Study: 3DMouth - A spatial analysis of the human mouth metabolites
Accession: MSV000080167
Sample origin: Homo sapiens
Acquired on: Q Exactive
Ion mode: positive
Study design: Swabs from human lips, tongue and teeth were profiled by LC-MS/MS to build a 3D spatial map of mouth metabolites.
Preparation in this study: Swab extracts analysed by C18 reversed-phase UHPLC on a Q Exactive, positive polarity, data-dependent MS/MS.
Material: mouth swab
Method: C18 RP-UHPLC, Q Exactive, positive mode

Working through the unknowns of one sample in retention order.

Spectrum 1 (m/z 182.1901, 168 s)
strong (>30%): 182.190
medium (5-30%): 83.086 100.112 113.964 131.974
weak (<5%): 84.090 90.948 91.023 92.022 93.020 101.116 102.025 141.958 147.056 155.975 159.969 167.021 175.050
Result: Ion formula C12H24N+; adduct and structure open.

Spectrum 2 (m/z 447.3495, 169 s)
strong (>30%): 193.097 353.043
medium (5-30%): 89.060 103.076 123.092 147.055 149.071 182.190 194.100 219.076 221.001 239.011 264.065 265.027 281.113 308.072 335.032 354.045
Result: By mass alone: 89.060 C4H9O2+.

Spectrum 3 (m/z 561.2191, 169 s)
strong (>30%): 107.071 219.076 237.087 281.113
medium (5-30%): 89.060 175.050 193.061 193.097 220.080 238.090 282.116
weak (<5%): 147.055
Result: By mass alone: 107.071 C4H11O3+, 89.060 C4H9O2+.
